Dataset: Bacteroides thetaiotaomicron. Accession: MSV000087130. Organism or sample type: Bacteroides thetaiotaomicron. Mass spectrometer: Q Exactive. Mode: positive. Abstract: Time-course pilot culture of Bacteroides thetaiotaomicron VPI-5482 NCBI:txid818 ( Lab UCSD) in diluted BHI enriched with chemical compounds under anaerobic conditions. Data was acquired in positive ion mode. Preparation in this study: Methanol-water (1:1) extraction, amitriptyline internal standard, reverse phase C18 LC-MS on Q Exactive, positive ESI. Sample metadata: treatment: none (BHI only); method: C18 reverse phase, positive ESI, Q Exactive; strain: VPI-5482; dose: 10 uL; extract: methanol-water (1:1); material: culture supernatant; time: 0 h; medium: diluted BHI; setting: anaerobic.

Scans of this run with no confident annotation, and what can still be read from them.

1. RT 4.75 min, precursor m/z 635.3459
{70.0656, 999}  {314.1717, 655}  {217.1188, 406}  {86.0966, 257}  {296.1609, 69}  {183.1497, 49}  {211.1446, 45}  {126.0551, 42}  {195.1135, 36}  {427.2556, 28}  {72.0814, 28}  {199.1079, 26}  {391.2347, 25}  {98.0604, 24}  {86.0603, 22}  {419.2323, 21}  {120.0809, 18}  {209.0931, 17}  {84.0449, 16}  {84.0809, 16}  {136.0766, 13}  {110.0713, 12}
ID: By mass alone: 86.0966 C5H12N+, 70.0656 C4H8N+.

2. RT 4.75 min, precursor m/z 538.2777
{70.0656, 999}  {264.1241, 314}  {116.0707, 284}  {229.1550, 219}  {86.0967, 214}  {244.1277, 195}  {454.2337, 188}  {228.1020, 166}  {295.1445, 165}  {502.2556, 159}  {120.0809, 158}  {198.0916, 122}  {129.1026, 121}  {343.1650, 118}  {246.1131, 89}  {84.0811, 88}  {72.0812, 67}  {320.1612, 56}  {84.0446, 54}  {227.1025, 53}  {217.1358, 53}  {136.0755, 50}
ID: Fragment formulas: 264.1241 C14H18NO4+, 70.0656 C4H8N+. Tentative composition C26H40N3O9+. Estimated probability 0.58.
Structure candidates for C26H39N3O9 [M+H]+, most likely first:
CC(C)CC(NC(=O)C1CCCN1C(=O)C(Cc1ccccc1)NCC(=O)C(O)C(O)C(O)CO)C(=O)O (in silico) (0.06)
CCC(C)C(NC(=O)C1CCCN1C(=O)C(Cc1ccccc1)NCC(=O)C(O)C(O)C(O)CO)C(=O)O (in silico) (0.05)
none of these (0.89)

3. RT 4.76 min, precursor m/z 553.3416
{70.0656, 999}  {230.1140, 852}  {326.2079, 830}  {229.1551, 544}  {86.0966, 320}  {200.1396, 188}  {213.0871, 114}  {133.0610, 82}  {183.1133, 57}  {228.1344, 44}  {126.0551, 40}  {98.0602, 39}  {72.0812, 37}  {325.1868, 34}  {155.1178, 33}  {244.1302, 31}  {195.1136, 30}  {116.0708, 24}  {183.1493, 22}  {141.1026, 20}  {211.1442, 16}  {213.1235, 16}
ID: By mass alone: 86.0966 C5H12N+, 70.0656 C4H8N+.

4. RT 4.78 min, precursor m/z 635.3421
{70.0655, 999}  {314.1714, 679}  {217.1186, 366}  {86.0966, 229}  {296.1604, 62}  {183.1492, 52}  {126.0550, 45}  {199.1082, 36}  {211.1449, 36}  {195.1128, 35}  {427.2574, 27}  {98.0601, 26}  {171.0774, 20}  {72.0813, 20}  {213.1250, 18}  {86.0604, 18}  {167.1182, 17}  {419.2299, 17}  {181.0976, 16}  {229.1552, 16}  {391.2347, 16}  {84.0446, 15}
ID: Fragment formulas: 314.1714 C14H24N3O5+, 217.1186 C9H17N2O4+, 86.0966 C5H12N+, 70.0655 C4H8N+. Tentative composition C30H47N6O9+. Estimated probability 0.89.

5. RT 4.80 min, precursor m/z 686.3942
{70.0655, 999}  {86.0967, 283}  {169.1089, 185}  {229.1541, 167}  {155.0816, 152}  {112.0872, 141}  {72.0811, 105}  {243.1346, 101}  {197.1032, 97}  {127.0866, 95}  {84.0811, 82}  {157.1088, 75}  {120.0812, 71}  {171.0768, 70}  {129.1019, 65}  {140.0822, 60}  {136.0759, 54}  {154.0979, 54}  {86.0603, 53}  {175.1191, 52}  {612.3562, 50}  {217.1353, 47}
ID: By mass alone: 169.1089 C7H13N4O+, 86.0967 C5H12N+, 70.0655 C4H8N+.

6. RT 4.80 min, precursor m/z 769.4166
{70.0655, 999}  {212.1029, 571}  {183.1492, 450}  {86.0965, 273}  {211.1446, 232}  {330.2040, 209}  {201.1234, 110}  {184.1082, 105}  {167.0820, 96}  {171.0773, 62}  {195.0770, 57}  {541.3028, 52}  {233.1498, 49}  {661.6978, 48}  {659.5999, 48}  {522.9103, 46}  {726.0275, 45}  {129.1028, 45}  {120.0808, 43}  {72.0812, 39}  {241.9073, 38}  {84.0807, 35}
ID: By mass alone: 167.0820 C8H11N2O2+, 86.0965 C5H12N+, 70.0655 C4H8N+.

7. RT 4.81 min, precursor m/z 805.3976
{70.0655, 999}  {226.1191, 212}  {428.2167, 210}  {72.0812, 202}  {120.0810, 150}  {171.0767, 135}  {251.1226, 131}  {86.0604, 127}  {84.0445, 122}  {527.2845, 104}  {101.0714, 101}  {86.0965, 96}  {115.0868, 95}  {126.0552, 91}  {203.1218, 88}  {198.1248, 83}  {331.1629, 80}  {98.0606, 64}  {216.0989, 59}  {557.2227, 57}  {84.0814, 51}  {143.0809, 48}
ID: By mass alone: 120.0810 C8H10N+, 72.0812 C4H10N+, 70.0655 C4H8N+.

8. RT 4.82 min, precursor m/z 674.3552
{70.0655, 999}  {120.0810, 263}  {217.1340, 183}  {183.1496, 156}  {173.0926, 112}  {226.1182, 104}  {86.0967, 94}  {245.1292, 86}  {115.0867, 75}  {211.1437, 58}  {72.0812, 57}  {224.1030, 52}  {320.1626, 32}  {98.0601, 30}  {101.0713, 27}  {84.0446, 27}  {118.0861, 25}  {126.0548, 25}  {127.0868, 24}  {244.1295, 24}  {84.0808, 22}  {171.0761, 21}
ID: Assigned ions: 217.1340 C13H17N2O+, 183.1496 C10H19N2O+, 120.0810 C8H10N+, 70.0655 C4H8N+. Tentatively CC(C)C(NC(=O)C(CO)NC(=O)C(CCC(N)=O)NC(=O)C1CCCN1C(=O)C1CCCN1C(=O)C(N)Cc1ccccc1)C(=O)O or a related isomer (C32H47N7O9, [M+H]+). Class: Polypeptides. Estimated probability 0.68.
Structure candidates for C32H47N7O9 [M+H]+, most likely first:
CC(C)C(NC(=O)C(CO)NC(=O)C(CCC(N)=O)NC(=O)C1CCCN1C(=O)C1CCCN1C(=O)C(N)Cc1ccccc1)C(=O)O (0.68)
none of these (0.32)

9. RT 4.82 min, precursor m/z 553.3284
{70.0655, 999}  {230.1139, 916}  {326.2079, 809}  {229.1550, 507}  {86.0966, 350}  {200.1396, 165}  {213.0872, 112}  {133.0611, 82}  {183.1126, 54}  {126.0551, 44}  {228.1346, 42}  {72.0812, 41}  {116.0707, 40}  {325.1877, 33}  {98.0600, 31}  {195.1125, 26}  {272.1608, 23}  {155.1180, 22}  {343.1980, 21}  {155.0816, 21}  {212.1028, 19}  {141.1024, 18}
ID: By mass alone: 86.0966 C5H12N+, 70.0655 C4H8N+.

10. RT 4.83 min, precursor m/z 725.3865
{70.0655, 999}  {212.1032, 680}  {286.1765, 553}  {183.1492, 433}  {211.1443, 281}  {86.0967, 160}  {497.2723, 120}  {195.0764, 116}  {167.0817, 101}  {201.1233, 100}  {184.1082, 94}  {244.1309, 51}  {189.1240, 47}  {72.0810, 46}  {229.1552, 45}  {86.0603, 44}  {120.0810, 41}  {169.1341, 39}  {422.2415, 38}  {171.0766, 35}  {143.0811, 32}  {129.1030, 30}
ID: Peaks explained: 212.1032 C9H14N3O3+, 70.0655 C4H8N+. Tentative composition C32H53N8O11+. Estimated probability 0.79.

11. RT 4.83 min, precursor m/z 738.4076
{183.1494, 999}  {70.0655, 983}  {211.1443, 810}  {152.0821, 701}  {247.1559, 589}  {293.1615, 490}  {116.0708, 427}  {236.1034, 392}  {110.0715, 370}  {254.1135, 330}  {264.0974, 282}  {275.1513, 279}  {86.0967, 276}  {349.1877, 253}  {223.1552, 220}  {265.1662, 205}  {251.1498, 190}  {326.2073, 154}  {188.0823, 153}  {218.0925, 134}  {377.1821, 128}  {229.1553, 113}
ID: Peaks explained: 183.1494 C10H19N2O+, 70.0655 C4H8N+. C34H56N7O11+; most likely C34H55N7O11 as [M+H]+. No structure assigned. Estimated probability 0.76.
Structure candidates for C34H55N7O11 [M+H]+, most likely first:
CC(C)CC(NC(=O)C1CCCN1C(=O)C(CC(C)C)NC(=O)C(Cc1cnc[nH]1)NCC(=O)C(O)C(O)C(O)CO)C(=O)N1CCCC1C(=O)O (in silico) (0.13)
none of these (0.87)

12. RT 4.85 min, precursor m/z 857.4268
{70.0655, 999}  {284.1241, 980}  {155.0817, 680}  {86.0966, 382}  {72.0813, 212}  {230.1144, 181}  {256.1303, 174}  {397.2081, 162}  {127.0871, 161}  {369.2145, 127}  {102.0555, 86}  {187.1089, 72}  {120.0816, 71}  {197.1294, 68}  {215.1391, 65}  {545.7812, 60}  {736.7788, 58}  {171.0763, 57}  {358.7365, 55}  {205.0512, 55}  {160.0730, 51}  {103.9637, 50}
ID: By mass alone: 155.0817 C7H11N2O2+, 86.0966 C5H12N+, 70.0655 C4H8N+.

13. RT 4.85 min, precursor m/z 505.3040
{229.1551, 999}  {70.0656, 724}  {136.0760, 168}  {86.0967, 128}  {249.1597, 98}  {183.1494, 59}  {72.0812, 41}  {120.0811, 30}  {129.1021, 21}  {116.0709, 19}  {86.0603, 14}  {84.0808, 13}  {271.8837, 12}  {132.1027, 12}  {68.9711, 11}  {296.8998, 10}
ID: Main product ions: 229.1551 C11H21N2O3+, 136.0760 C8H10NO+, 70.0656 C4H8N+. Tentatively CCC(C)C(NC(=O)C1CCCN1C(=O)C(NC(=O)C(N)Cc1ccc(O)cc1)C(C)CC)C(=O)O or a related isomer (C26H40N4O6, [M+H]+). Estimated probability 0.53.

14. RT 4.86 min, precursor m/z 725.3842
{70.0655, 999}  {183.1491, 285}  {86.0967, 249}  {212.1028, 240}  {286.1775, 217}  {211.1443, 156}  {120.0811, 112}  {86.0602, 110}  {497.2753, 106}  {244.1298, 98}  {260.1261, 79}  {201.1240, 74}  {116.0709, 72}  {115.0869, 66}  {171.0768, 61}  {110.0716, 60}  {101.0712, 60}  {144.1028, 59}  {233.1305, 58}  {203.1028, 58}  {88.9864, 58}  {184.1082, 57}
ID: Tentative composition C32H53N8O11+. This scan alone may not settle the call. Estimated probability 0.77.

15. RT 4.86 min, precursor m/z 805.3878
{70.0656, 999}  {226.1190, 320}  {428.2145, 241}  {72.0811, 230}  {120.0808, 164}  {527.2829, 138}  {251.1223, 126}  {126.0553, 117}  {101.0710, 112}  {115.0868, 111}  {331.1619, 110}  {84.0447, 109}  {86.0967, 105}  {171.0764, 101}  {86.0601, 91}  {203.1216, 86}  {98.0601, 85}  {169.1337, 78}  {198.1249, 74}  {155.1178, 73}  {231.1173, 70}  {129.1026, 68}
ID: By mass alone: 120.0808 C8H10N+, 72.0811 C4H10N+, 70.0656 C4H8N+.

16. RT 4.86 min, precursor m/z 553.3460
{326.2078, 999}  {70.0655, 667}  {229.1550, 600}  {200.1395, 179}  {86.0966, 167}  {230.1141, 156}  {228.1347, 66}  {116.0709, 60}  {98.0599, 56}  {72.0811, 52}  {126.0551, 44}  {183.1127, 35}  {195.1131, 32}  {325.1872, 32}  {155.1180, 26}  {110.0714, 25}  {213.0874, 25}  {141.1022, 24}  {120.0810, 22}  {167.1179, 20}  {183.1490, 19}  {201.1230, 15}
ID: By mass alone: 116.0709 C5H10NO2+, 86.0966 C5H12N+, 70.0655 C4H8N+.

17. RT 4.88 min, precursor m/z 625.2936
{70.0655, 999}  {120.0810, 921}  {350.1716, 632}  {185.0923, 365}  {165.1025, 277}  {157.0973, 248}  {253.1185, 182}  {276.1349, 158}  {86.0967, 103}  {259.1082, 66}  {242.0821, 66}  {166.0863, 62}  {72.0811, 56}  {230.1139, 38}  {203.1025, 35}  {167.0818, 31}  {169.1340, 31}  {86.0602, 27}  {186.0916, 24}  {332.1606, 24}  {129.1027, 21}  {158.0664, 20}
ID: Formula candidates: C25H45N4O14+, score 0.17. By mass alone: 165.1025 C9H13N2O+, 120.0810 C8H10N+, 70.0655 C4H8N+.

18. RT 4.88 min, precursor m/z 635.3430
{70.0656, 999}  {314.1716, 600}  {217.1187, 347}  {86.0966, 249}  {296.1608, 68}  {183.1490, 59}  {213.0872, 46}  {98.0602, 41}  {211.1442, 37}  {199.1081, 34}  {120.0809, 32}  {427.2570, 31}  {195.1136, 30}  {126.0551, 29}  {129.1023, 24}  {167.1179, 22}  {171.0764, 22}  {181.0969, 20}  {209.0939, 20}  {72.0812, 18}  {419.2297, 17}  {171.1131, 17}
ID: C30H47N6O9+; most likely C30H46N6O9 as [M+H]+. No structure assigned. Estimated probability 0.79.
Structure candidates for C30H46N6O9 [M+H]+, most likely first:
CC(C)CC(NC(=O)C1CCCN1C(=O)C1CCC(=O)N1)C(=O)N1CCCC1C(=O)N1CCCC1C(=O)NC(C(=O)O)C(C)O (in silico) (0.12)
none of these (0.88)

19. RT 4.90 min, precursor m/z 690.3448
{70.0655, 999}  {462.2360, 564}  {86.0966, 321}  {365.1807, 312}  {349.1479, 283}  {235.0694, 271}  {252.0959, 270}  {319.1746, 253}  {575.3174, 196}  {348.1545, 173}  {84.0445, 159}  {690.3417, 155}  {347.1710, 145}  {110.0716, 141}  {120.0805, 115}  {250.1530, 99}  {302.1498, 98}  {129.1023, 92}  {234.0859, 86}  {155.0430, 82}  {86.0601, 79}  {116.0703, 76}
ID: Fragment formulas: 235.0694 C9H12N2NaO4+, 86.0966 C5H12N+, 70.0655 C4H8N+. Tentative composition C30H49N7NaO10+. Estimated probability 0.53.

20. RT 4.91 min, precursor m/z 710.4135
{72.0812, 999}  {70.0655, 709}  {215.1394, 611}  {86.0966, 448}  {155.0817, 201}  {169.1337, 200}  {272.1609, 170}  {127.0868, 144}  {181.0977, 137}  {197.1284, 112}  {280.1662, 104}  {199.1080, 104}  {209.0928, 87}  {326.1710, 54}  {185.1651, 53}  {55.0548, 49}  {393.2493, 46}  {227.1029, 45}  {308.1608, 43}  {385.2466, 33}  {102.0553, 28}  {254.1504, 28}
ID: Main product ions: 72.0812 C4H10N+, 70.0655 C4H8N+. Likely CC(C)CC(NC(=O)C(NC(=O)C1CCCN1C(=O)C(N)CCC(=O)O)C(C)C)C(=O)NCC(=O)N1CCCC1C(=O)NC(C(=O)O)C(C)C or a close isomer (C33H55N7O10, [M+H]+). Estimated probability 0.74.
Structure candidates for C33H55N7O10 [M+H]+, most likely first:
CC(C)CC(NC(=O)C(NC(=O)C1CCCN1C(=O)C(N)CCC(=O)O)C(C)C)C(=O)NCC(=O)N1CCCC1C(=O)NC(C(=O)O)C(C)C (0.74)
none of these (0.26)

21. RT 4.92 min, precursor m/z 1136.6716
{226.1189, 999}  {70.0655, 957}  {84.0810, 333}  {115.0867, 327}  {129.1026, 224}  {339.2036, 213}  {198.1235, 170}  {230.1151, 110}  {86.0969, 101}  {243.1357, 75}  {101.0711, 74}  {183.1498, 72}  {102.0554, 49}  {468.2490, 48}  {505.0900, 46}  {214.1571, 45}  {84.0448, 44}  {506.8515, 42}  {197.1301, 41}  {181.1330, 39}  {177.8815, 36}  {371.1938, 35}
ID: By mass alone: 115.0867 C5H11N2O+, 84.0810 C5H10N+, 70.0655 C4H8N+.

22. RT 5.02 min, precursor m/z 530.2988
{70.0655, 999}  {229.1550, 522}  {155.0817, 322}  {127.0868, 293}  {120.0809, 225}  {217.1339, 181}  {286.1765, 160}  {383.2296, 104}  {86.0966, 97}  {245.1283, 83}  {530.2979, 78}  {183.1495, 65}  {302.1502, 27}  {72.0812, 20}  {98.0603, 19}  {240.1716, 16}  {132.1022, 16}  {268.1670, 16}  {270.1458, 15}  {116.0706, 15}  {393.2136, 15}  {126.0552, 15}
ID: Main product ions: 229.1550 C11H21N2O3+, 155.0817 C7H11N2O2+, 127.0868 C6H11N2O+, 70.0655 C4H8N+. Tentatively CCC(C)C(NC(=O)C1CCCN1C(=O)CNC(=O)C1CCCN1C(=O)C(N)Cc1ccccc1)C(=O)O or a related isomer (C27H39N5O6, [M+H]+). Class: Polypeptides. Estimated probability 0.53.
Structure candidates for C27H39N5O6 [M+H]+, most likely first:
CCC(C)C(NC(=O)C1CCCN1C(=O)CNC(=O)C1CCCN1C(=O)C(N)Cc1ccccc1)C(=O)O (0.40)
CC(C)CC(NC(=O)C1CCCN1C(=O)CNC(=O)C1CCCN1C(=O)C(N)Cc1ccccc1)C(=O)O (in silico) (0.04)
none of these (0.56)
